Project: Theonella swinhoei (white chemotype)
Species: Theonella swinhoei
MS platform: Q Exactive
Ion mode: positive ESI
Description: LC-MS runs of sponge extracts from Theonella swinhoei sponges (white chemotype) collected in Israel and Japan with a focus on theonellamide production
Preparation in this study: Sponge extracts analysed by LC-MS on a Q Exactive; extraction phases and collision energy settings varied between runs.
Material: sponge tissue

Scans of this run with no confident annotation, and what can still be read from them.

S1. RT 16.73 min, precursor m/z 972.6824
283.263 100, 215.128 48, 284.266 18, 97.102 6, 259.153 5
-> Tentative composition C49H98NO17+.

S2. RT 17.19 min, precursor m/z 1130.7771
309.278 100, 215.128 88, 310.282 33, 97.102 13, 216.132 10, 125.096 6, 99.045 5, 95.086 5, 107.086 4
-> Small ions: 125.096 C8H13O+, 97.102 C7H13+.

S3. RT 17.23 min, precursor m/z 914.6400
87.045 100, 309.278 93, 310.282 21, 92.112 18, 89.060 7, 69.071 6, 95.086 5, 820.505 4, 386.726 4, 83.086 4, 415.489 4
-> Small ions: 95.086 C7H11+, 89.060 C4H9O2+, 87.045 C4H7O2+, 69.071 C5H9+.

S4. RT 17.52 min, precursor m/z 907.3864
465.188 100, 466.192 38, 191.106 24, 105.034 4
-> Tentative composition C50H60NaO14+. Likely class: Benzene and substituted derivatives. Confidence 0.71.
Assigned peaks: 105.034 C7H5O+

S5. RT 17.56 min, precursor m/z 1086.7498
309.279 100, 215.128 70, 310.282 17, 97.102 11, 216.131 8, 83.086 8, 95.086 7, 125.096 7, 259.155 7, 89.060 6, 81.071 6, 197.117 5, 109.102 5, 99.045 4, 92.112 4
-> Small ions: 125.096 C8H13O+, 97.102 C7H13+, 95.086 C7H11+, 89.060 C4H9O2+, 83.086 C6H11+, 81.071 C6H9+.

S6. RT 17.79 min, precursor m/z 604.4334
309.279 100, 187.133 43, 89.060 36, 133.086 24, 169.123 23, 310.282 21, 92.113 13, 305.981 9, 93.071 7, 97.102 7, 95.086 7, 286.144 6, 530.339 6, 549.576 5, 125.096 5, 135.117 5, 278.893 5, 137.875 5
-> Small ions: 135.117 C10H15+, 97.102 C7H13+, 95.086 C7H11+, 93.071 C7H9+, 89.060 C4H9O2+.

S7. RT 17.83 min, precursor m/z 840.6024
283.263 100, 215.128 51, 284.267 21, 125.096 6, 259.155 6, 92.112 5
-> Likely formula C43H82O14 ([M+NH4]+, ion C43H86NO14+). Confidence 0.83.
Assigned peaks: 283.263 C18H35O2+ | 259.155 C13H23O5+ | 215.128 C11H19O4+ | 125.096 C8H13O+
Candidates for C43H82O14 [M+NH4]+, with the chance of each: CCCCCCCCCCCCCCCC(=O)OCCOCCOCCOCCOCCOCCOCCOCCOCCOC(=O)CCCCCCCC(=O)O (in silico), p=17% | not listed, p=83%

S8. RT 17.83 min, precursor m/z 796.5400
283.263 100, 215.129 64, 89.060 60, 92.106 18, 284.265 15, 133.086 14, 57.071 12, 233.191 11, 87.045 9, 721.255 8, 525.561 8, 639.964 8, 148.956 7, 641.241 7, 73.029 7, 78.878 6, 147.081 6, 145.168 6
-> Small ions: 133.086 C6H13O3+, 89.060 C4H9O2+, 87.045 C4H7O2+, 73.029 C3H5O2+, 57.071 C4H9+.

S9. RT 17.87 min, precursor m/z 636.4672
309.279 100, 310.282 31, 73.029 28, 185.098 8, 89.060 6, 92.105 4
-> Small ions: 89.060 C4H9O2+, 73.029 C3H5O2+.

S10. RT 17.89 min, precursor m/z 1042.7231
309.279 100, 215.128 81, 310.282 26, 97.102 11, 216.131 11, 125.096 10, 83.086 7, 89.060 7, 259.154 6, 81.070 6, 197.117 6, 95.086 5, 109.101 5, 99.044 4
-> Likely formula C53H100O18 ([M+NH4]+, ion C53H104NO18+).

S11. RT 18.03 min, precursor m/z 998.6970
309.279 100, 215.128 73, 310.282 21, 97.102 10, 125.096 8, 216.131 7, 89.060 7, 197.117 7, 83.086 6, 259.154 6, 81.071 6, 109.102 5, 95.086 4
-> Likely formula C51H96O17 ([M+NH4]+, ion C51H100NO17+). Confidence 0.79.
Assigned peaks: 309.279 C20H37O2+ | 259.154 C13H23O5+ | 215.128 C11H19O4+ | 197.117 C11H17O3+ | 125.096 C8H13O+ | 109.102 C8H13+ | 97.102 C7H13+ | 95.086 C7H11+ | 89.060 C4H9O2+ | 83.086 C6H11+ | 81.071 C6H9+
Candidates for C51H96O17 [M+NH4]+, with the chance of each: CCCCCCCCC=CCCCCCCCC(=O)OCCOCCOCCOCCOCCOCCOCCOCCOCCOCCOCCOCCOC(=O)CCCCCCCC(=O)O (in silico), p=19% | not listed, p=81%

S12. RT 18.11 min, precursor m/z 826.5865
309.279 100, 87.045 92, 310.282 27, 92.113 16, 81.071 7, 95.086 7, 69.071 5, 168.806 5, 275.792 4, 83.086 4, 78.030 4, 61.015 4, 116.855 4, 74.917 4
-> Small ions: 95.086 C7H11+, 87.045 C4H7O2+, 81.071 C6H9+.

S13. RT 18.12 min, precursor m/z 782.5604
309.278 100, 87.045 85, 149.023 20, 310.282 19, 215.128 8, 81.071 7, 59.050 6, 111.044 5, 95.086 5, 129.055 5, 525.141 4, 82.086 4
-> Small ions: 87.045 C4H7O2+, 81.071 C6H9+, 59.050 C3H7O+.

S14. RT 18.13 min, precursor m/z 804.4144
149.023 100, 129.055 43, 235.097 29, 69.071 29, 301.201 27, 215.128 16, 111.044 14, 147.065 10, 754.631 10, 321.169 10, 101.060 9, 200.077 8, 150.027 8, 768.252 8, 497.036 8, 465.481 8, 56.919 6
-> Small ions: 111.044 C6H7O2+, 101.060 C5H9O2+, 69.071 C5H9+.

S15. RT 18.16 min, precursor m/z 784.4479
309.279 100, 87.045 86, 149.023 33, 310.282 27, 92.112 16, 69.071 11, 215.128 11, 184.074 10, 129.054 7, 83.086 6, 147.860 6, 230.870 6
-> Small ions: 87.045 C4H7O2+, 83.086 C6H11+, 69.071 C5H9+.

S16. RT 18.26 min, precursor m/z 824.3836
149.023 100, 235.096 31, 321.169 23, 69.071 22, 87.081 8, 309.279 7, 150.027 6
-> Likely formula C44H54O14 ([M+NH4]+, ion C44H58NO14+). Confidence 0.71.
Assigned peaks: 321.169 C18H25O5+ | 309.279 C20H37O2+ | 235.096 C13H15O4+ | 149.023 C8H5O3+ | 87.081 C5H11O+ | 69.071 C5H9+

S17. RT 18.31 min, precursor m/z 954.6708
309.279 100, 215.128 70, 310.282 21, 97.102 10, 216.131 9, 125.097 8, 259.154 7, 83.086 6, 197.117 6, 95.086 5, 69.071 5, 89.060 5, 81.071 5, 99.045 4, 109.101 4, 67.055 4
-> Likely formula C49H92O16 ([M+NH4]+, ion C49H96NO16+). Confidence 0.79.
Assigned peaks: 309.279 C20H37O2+ | 259.154 C13H23O5+ | 215.128 C11H19O4+ | 197.117 C11H17O3+ | 125.097 C8H13O+ | 109.101 C8H13+ | 99.045 C5H7O2+ | 97.102 C7H13+ | 95.086 C7H11+ | 89.060 C4H9O2+ | 83.086 C6H11+ | 81.071 C6H9+ | 69.071 C5H9+ | 67.055 C5H7+
Candidates for C49H92O16 [M+NH4]+, with the chance of each: CCCCCCCCC=CCCCCCCCC(=O)OCCOCCOCCOCCOCCOCCOCCOCCOCCOCCOCCOC(=O)CCCCCCCC(=O)O (in silico), p=19% | not listed, p=81%

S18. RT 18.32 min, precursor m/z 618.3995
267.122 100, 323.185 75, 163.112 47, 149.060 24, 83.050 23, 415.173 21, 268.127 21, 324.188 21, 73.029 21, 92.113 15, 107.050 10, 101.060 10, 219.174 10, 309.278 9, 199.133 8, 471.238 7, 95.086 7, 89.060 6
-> Tentative composition C35H56NO8+.

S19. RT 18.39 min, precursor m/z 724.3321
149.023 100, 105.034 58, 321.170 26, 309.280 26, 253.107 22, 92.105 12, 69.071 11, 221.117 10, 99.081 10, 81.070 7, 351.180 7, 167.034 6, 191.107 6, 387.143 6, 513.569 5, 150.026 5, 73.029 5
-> Small ions: 99.081 C6H11O+, 81.070 C6H9+, 73.029 C3H5O2+, 69.071 C5H9+.

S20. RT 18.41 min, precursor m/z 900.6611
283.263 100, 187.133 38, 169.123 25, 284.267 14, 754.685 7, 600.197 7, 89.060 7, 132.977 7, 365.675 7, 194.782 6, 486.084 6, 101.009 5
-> Small ions: 169.123 C10H17O2+, 89.060 C4H9O2+.

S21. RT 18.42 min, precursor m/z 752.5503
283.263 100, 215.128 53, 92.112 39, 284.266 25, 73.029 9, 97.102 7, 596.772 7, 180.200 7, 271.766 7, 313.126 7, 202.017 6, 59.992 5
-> Small ions: 97.102 C7H13+, 73.029 C3H5O2+.

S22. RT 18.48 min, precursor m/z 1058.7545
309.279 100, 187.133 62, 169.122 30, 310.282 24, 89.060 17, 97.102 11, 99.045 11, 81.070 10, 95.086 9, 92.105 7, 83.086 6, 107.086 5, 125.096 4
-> Small ions: 107.086 C8H11+, 99.045 C5H7O2+, 97.102 C7H13+, 95.086 C7H11+, 89.060 C4H9O2+, 83.086 C6H11+, 81.070 C6H9+.

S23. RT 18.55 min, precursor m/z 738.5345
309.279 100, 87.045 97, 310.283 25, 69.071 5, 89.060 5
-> Tentative formulas, best first: C38H76NO12+ (69% of fragment height). Small ions: 87.045 C4H7O2+.

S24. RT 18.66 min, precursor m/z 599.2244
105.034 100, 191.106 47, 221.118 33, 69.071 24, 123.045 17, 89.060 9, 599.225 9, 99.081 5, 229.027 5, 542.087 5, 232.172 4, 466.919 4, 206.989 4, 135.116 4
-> Small ions: 123.045 C7H7O2+, 99.081 C6H11O+, 89.060 C4H9O2+, 69.071 C5H9+.

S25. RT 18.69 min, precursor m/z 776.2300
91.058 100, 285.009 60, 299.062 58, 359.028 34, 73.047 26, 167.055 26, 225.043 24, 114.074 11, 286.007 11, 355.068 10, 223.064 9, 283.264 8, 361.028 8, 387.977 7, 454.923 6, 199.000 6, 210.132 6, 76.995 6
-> Likely siloxane background ion. Confidence 0.95.
